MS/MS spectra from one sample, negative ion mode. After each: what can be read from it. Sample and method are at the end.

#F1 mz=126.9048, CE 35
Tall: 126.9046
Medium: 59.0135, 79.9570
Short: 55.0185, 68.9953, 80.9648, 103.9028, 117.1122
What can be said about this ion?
No annotation. Retention time: 67 s.

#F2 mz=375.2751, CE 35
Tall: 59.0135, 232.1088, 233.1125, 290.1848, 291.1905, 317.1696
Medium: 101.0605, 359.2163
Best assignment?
Ion formula probably C20H39O6-. This scan alone may not settle the call. The spectrum may be mixed. Retention time: 67 s.

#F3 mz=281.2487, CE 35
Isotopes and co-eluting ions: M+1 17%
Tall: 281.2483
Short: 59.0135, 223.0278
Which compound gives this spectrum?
Ion formula probably C18H33O2-. Possibly formed in the source. Retention time: 67 s.
Annotated peaks: 281.2483 precursor; 59.0135 C2H3O2-

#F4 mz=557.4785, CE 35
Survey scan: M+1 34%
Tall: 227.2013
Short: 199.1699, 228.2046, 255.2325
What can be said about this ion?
Ion formula probably C33H65O6-. Another ion of the same compound would help confirm this. Retention time: 67 s.
Annotated peaks: 227.2013 C14H27O2-

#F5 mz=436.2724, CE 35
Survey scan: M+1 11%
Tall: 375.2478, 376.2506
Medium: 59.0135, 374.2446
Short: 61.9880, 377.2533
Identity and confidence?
Ion formula probably C23H36N3O5-. What was isolated is the M+2 isotope of that ion. Retention time: 68 s.

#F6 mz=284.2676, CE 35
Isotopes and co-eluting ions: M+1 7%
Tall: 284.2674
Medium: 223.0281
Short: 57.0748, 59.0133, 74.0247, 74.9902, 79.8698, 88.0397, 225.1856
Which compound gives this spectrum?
Ion formula probably C18H35O2-. What was isolated is the M+1 isotope of that ion. Retention time: 68 s.

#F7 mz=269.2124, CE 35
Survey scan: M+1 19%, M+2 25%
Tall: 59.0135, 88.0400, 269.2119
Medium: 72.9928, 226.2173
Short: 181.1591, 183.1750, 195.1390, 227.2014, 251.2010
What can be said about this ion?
Ion formula C16H29O3-; adduct and structure open. Retention time: 68 s.

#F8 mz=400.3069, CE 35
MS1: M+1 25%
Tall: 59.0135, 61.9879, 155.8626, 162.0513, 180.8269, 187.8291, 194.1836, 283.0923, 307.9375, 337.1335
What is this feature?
Ion formula probably C22H42NO5-. Some main peaks are unassigned, so the spectrum may be mixed. Retention time: 68 s.

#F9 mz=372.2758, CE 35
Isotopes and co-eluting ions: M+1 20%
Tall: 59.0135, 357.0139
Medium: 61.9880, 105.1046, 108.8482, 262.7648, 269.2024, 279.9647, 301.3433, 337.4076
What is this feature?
Ion formula C20H38NO5-; adduct and structure open. This scan alone may not settle the call. Retention time: 68 s.

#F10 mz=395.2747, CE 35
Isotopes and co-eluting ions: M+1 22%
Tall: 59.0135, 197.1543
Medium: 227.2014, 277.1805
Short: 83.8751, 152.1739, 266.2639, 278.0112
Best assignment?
Ranked ion formulas (unconfirmed): C22H39N2O2S- 0.10. Retention time: 68 s.

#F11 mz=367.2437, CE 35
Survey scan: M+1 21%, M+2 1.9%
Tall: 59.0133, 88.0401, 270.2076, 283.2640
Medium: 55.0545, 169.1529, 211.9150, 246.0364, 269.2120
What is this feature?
No confident match or formula. Retention time: 69 s.

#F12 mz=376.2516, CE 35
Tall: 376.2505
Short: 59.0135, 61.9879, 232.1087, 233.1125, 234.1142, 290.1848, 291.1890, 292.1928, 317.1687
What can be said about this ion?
Ion formula probably C21H32N3O3-. What was isolated is the M+2 isotope of that ion. The spectrum may be mixed. Retention time: 69 s.

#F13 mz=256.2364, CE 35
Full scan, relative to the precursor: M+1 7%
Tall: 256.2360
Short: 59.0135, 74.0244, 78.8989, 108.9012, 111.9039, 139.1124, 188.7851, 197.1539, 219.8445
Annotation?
Ion formula probably C16H31O2-. What was isolated is the M+1 isotope of that ion. Retention time: 69 s.

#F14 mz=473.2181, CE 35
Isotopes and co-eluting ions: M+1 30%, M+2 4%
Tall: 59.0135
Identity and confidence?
Ion formula probably C26H33O8-. This scan alone may not settle the call. Retention time: 69 s.
Annotated peaks: 59.0135 C2H3O2-

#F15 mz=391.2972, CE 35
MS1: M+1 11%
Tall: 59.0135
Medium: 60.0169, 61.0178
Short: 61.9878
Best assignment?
Ion formula probably C21H41O6-. What was isolated is the M+2 isotope of that ion. Retention time: 70 s.

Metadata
Species: Vibrio cholerae
Mass spectrometer: Thermo Fusion Orbitrap
Material: bacterial cells
Strain: N16961 background
Method: hilic neg
This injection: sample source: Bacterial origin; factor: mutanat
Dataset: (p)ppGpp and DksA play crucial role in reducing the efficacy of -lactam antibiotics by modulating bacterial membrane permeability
